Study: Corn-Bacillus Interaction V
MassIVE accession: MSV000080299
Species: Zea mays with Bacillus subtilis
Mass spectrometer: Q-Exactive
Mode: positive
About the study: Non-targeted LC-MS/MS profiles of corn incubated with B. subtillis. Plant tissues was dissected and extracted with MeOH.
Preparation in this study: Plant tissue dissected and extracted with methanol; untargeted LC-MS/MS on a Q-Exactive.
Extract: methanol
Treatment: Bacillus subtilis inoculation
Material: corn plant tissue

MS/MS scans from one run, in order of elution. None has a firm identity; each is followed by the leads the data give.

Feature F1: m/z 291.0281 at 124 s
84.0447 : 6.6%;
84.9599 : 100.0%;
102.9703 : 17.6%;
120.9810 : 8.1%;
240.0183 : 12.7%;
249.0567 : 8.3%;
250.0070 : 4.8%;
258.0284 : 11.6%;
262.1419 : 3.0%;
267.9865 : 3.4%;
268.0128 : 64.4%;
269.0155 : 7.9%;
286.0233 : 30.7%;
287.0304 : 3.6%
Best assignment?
Probably not a sample metabolite as such: calcium adduct ion, CaC11H11N2O5+.

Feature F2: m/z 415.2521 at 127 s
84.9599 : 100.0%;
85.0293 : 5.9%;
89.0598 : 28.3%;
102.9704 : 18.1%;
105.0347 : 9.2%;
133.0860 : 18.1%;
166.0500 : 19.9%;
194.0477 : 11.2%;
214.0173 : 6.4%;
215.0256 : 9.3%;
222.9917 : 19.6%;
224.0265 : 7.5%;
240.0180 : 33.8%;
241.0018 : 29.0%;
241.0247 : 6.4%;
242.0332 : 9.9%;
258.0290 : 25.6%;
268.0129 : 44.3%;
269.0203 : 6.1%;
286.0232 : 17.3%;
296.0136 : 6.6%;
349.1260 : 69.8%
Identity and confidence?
Ion formula probably C18H39O10+. A better scan would help confirm this. Some main peaks are unassigned, so the spectrum may be mixed.

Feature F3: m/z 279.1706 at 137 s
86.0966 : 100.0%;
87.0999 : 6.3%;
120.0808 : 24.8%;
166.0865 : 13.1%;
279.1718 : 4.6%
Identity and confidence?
Tentatively H-Leu-Phe-OH, CC(C)CC(N)C(=O)NC(Cc1ccccc1)C(=O)O or a related isomer (C15H22N2O3, [M+H]+). Likely class: Carboxylic acids and derivatives.
Possible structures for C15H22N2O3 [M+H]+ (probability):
- H-Leu-Phe-OH, CC(C)CC(N)C(=O)NC(Cc1ccccc1)C(=O)O (0.52)
- H-Ile-Phe, CCC(C)C(N)C(=O)NC(Cc1ccccc1)C(=O)O (0.06)
- not listed (0.42)
Fragment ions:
- 86.0966 = C5H12N+
- 120.0808 = C8H10N+
- 166.0865 = C9H12NO2+
- 279.1718 = precursor

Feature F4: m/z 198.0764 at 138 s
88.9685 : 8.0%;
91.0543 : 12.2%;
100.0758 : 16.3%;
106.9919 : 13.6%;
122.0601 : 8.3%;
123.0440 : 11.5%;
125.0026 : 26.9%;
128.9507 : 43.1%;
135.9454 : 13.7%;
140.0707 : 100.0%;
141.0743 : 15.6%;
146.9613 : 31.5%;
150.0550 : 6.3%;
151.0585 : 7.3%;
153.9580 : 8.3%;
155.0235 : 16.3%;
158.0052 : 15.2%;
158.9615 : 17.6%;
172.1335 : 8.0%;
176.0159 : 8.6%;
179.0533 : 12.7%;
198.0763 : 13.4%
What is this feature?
Ion formula probably C9H12NO4+. A better scan would help confirm this. Some main peaks are unassigned, so the spectrum may be mixed.

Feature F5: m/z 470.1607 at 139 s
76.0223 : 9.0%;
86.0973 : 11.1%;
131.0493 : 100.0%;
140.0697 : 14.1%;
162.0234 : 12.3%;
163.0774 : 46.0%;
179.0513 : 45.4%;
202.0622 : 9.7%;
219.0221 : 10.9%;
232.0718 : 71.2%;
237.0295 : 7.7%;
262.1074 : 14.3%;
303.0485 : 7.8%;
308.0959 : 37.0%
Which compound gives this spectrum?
Ion C20H28N3O8S+, likely [M+H]+ of C20H27N3O8S; structure open. Likely class: Carboxylic acids and derivatives. A better scan would help confirm this.
Possible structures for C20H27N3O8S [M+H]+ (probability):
- COc1cc(C=CCSCC(NC(=O)CCC(N)C(=O)O)C(=O)NCC(=O)O)ccc1O (0.19)
- COc1cc(C=CCNC(CCC(=O)NC(CS)C(=O)NCC(=O)O)C(=O)O)ccc1O (in silico) (0.04)
- not listed (0.77)
Fragment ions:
- 76.0223 = C2H6NS+
- 86.0973 = C5H12N+
- 131.0493 = C9H7O+
- 140.0697 = C7H10NO2+
- 179.0513 = C8H9N3S+•
- 202.0622 = C10H8N3O2+
- 232.0718 = C11H10N3O3+
- 262.1074 = C14H16NO4+
- 303.0485 = C15H11O7+
- 308.0959 = C15H18NO4S+

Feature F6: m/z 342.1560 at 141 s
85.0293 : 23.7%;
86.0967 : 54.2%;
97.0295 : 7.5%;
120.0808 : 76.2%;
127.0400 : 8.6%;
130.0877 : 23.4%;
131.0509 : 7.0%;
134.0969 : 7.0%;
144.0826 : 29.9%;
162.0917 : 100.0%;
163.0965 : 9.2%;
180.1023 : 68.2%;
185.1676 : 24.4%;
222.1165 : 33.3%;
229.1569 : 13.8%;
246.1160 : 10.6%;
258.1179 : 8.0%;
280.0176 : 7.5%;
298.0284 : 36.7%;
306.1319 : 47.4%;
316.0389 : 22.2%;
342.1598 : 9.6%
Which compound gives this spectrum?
Precursor loses C6H10O5 to 180.1023, C6H12O6 to 162.0917. By mass alone: 134.0969 C9H12N+, 127.0400 C6H7O3+, 120.0808 C8H10N+, 97.0295 C5H5O2+, 86.0967 C5H12N+, 85.0293 C4H5O2+. Formula: undetermined. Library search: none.

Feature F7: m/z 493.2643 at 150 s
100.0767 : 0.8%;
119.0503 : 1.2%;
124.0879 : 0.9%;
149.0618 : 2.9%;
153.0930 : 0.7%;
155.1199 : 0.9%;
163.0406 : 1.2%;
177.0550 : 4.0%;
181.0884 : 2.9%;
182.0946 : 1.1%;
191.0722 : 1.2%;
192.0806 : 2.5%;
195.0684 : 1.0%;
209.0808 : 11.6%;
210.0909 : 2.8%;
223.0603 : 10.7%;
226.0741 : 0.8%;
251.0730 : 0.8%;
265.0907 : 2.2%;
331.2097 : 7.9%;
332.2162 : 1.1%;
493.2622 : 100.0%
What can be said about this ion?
Ion formula probably C21H42NaO11+. A better scan would help confirm this.
Fragment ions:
- 119.0503 = C8H7O+
- 177.0550 = C10H9O3+
- 209.0808 = C11H13O4+
- 223.0603 = C11H11O5+
- 251.0730 = C7H16NaO8+
- 331.2097 = C15H32NaO6+
- 493.2622 = precursor

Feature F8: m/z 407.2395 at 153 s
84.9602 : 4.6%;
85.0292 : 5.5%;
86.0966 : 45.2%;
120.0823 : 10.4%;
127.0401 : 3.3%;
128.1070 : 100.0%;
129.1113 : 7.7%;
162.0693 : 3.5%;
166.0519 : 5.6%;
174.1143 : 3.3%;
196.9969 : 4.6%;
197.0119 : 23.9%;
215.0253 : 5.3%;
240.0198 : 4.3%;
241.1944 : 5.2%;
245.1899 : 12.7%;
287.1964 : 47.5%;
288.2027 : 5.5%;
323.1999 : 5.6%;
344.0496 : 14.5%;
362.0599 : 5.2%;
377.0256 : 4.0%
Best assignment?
By mass alone: 86.0966 C5H12N+, 85.0292 C4H5O2+. Ranked ion formulas (unconfirmed): C18H35N2O8+ (64% of fragment height). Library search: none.

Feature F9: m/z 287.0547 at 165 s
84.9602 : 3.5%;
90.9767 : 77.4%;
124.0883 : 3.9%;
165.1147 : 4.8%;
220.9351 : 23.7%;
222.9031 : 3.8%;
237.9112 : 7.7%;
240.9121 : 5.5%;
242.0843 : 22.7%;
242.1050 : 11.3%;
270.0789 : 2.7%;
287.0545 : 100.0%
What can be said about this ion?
Reads as inorganic or metal-containing ion.

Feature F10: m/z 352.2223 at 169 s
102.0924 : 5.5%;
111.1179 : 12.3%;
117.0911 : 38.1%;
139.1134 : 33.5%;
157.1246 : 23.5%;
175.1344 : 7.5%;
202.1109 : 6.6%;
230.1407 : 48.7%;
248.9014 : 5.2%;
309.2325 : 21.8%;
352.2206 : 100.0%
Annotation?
By mass alone: 111.1179 C8H15+, 102.0924 C5H12NO+. Formula: undetermined. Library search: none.

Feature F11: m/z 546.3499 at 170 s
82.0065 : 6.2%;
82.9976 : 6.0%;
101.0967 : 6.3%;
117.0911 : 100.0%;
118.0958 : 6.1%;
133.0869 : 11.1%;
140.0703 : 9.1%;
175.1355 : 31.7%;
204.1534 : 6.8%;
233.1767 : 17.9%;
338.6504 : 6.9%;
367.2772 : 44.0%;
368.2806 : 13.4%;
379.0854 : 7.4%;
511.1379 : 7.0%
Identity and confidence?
Composition C24H52NO12+; not identified further. A better scan would help confirm this.
Fragment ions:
- 82.9976 = H3O5+
- 101.0967 = C6H13O+
- 117.0911 = C6H13O2+
- 133.0869 = C6H13O3+
- 175.1355 = C12H17N+•
- 233.1767 = C15H23NO+•

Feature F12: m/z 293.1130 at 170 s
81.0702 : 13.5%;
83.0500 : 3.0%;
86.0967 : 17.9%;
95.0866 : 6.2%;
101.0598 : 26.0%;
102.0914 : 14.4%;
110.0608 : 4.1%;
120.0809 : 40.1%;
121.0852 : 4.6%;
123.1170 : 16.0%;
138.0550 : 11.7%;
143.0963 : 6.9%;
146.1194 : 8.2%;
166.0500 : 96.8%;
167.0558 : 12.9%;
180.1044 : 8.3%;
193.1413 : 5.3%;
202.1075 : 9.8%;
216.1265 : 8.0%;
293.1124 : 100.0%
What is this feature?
Ranked ion formulas (unconfirmed): C14H17N2O5+ (78% of fragment height). If right, neutral C14H16N2O5, [M+H]+. Assuming C14H17N2O5+: fragments: 166.0500 C8H8NO3+, 138.0550 C7H8NO2+, 120.0809 C8H10N+, 110.0608 C6H8NO+, 102.0914 C5H12NO+, 101.0598 C5H9O2+, 95.0866 C7H11+, 86.0967 C5H12N+, 81.0702 C6H9+. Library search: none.

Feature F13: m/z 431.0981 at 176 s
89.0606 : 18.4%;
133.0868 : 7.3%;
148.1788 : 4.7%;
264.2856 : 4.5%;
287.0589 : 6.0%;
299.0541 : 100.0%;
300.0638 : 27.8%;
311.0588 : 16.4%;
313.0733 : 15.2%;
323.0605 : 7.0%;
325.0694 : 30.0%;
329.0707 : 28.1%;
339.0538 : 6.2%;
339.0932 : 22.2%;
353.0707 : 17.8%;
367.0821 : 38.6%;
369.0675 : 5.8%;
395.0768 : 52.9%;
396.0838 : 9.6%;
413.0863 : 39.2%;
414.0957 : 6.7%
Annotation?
Ion C21H19O10+, likely [M+H]+ of C21H18O10; structure open. Likely class: Flavonoids.
Possible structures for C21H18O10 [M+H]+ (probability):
- Derhamnosylmaysin, CC1OC(c2c(O)cc3oc(-c4ccc(O)c(O)c4)cc(=O)c3c2O)C(O)C(O)C1=O (0.12)
- not listed (0.88)
Fragment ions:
- 89.0606 = C4H9O2+
- 299.0541 = C16H11O6+
- 300.0638 = C16H12O6+•
- 325.0694 = C18H13O6+
- 367.0821 = C20H15O7+
- 395.0768 = C21H15O8+
- 413.0863 = C21H17O9+

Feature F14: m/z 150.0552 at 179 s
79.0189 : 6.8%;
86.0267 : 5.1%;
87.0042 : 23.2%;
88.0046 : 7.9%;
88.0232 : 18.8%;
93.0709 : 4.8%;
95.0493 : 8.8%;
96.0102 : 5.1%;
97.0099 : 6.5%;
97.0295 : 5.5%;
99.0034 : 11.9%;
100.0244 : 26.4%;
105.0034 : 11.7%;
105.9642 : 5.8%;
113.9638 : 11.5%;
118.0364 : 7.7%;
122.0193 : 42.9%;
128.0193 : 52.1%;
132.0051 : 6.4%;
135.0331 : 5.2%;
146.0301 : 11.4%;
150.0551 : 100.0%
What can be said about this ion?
Ion formula probably C8H8NO2+. A better scan would help confirm this. Some main peaks are unassigned, so the spectrum may be mixed.

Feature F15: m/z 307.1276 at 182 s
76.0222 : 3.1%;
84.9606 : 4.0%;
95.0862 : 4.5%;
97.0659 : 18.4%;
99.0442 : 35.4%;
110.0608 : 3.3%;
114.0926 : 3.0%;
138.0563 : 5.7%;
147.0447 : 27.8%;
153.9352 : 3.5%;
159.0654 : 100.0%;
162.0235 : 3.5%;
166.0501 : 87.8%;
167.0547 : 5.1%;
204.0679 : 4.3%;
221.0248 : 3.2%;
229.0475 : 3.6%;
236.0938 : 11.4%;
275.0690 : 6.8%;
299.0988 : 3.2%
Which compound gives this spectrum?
By mass alone: 97.0659 C6H9O+. Ranked ion formulas (unconfirmed): C15H19N2O5+ (67% of fragment height). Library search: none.
